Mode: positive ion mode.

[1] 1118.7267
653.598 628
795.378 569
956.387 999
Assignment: Best ion formula, uncertain: C60H96N9O11+. This ion alone may not settle the call. Observed at 2158 s. Energy setting: 35.

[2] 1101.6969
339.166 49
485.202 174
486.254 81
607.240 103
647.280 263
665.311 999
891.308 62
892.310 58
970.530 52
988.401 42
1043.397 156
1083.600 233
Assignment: Tentatively Aureobasidin A, CCC(C)C1NC(=O)C2CCCN2C(=O)C(Cc2ccccc2)N(C)C(=O)C(Cc2ccccc2)NC(=O)C(C(C)C)N(C)C(=O)C(C(C)CC)OC(=O)C(C(C)(C)O)N(C)C(=O)C(CC(C)C)NC(=O)C(C(C)C)N(C)C1=O or a related isomer (C60H92N8O11, [M+H]+). This scan alone may not settle the call. Observed at 2169 s. Energy setting: 35.
Structure candidates for C60H92N8O11 [M+H]+, most likely first: 0.52 Aureobasidin A, CCC(C)C1NC(=O)C2CCCN2C(=O)C(Cc2ccccc2)N(C)C(=O)C(Cc2ccccc2)NC(=O)C(C(C)C)N(C)C(=O)C(C(C)CC)OC(=O)C(C(C)(C)O)N(C)C(=O)C(CC(C)C)NC(=O)C(C(C)C)N(C)C1=O; 0.05 CCC(C)C1OC(=O)C(C(C)(C)O)N(C)C(=O)C(CC(C)C)NC(=O)C(C(C)C)N(C)C(=O)C(CC(C)C)NC(=O)C2CCCN2C(=O)C(Cc2ccccc2)N(C)C(=O)C(Cc2ccccc2)NC(=O)C(C(C)C)N(C)C1=O; 0.03 CCC(C)C1NC(=O)C2CCCN2C(=O)C(Cc2ccccc2)N(C)C(=O)C(Cc2ccccc2)NC(=O)C(C(C)C)N(C)C(=O)C(C(C)CC)OC(=O)C(C(O)CC)N(C)C(=O)C(CC(C)C)NC(=O)C(C(C)C)N(C)C1=O; 0.40 not listed

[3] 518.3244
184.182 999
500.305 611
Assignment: Best ion formula, uncertain: C26H49NO7P+. Likely class: Glycerophospholipids. This scan alone may not settle the call. Observed at 2216 s. Energy setting: 35.

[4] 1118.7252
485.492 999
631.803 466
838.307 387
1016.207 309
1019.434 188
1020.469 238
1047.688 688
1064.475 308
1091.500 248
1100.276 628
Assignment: Best ion formula, uncertain: C60H96N9O11+. This ion alone may not settle the call. Much of the strong signal is not assigned to this ion. Observed at 2216 s. Energy setting: 35.

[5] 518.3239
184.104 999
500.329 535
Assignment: Best ion formula, uncertain: C26H49NO7P+. This scan alone may not settle the call. Much of the strong signal is not assigned to this ion. Observed at 2218 s. Energy setting: 35.

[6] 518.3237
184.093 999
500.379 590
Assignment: Best ion formula, uncertain: C26H49NO7P+. This scan alone may not settle the call. Observed at 2220 s. Energy setting: 35.

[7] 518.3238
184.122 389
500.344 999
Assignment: Best ion formula, uncertain: C26H49NO7P+. This scan alone may not settle the call. Much of the strong signal is not assigned to this ion. Observed at 2248 s. Energy setting: 35.

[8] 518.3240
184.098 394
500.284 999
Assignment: Best ion formula, uncertain: C26H49NO7P+. This scan alone may not settle the call. Much of the strong signal is not assigned to this ion. Observed at 2250 s. Energy setting: 35.

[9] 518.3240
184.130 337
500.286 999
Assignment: Best ion formula, uncertain: C26H49NO7P+. This scan alone may not settle the call. Observed at 2252 s. Energy setting: 35.

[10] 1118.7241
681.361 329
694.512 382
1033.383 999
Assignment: Best ion formula, uncertain: C60H96N9O11+. This ion alone may not settle the call. Much of the strong signal is not assigned to this ion. Observed at 2252 s. Energy setting: 35.

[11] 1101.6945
339.196 45
485.298 164
486.301 78
514.366 48
607.252 103
647.276 261
665.255 999 C32H37N6O10+
891.439 69
892.412 70
970.441 55
1043.479 204
1073.470 44
1083.654 291
Assignment: Tentatively Aureobasidin A, CCC(C)C1NC(=O)C2CCCN2C(=O)C(Cc2ccccc2)N(C)C(=O)C(Cc2ccccc2)NC(=O)C(C(C)C)N(C)C(=O)C(C(C)CC)OC(=O)C(C(C)(C)O)N(C)C(=O)C(CC(C)C)NC(=O)C(C(C)C)N(C)C1=O or a related isomer (C60H92N8O11, [M+H]+). This scan alone may not settle the call. Observed at 2253 s. Energy setting: 35.
Structure candidates for C60H92N8O11 [M+H]+, most likely first: 0.52 Aureobasidin A, CCC(C)C1NC(=O)C2CCCN2C(=O)C(Cc2ccccc2)N(C)C(=O)C(Cc2ccccc2)NC(=O)C(C(C)C)N(C)C(=O)C(C(C)CC)OC(=O)C(C(C)(C)O)N(C)C(=O)C(CC(C)C)NC(=O)C(C(C)C)N(C)C1=O; 0.06 CCC(C)C1NC(=O)C2CCCN2C(=O)C(Cc2ccccc2)N(C)C(=O)C(Cc2ccccc2)NC(=O)C(C(C)C)N(C)C(=O)C(C(C)CC)OC(=O)C(C(O)CC)N(C)C(=O)C(CC(C)C)NC(=O)C(C(C)C)N(C)C1=O; 0.06 CCC(C)C1OC(=O)C(C(C)(C)O)N(C)C(=O)C(CC(C)C)NC(=O)C(C(C)C)N(C)C(=O)C(CC(C)C)NC(=O)C2CCCN2C(=O)C(Cc2ccccc2)N(C)C(=O)C(Cc2ccccc2)NC(=O)C(C(C)C)N(C)C1=O; 0.04 CCC(C)C1NC(=O)C2CCCN2C(=O)C(Cc2ccccc2)N(C)C(=O)C(Cc2ccccc2)NC(=O)C(C(C)C)N(C)C(=O)C(C(C)CC)OC(=O)C(C(C)CO)N(C)C(=O)C(CC(C)C)NC(=O)C(C(C)C)N(C)C1=O; 0.32 not listed

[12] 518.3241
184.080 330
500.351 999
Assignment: Best ion formula, uncertain: C26H49NO7P+. This scan alone may not settle the call. Much of the strong signal is not assigned to this ion. Observed at 2254 s. Energy setting: 35.

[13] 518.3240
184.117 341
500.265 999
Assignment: The ion is C26H49NO7P+. This scan alone may not settle the call. Much of the strong signal is not assigned to this ion. Observed at 2256 s. Energy setting: 35.

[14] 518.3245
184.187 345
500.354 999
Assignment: The ion is C26H49NO7P+. This scan alone may not settle the call. Much of the strong signal is not assigned to this ion. Observed at 2258 s. Energy setting: 35.

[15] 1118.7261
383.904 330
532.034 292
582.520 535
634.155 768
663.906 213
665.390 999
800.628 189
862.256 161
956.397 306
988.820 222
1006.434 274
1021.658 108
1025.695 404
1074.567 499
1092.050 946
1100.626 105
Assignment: Best ion formula, uncertain: C60H96N9O11+. This ion alone may not settle the call. Much of the strong signal is not assigned to this ion. Observed at 2262 s. Energy setting: 35.

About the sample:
Organism listed for the study: Brassica oleracea var. capitata
Mass spectrometer: LTQ-FT (Thermo Fisher Scientific)
Sample: organism: Brassica oleracea var. capitata; tissue: leaf; cultivar: Satsuki Jouou
Project: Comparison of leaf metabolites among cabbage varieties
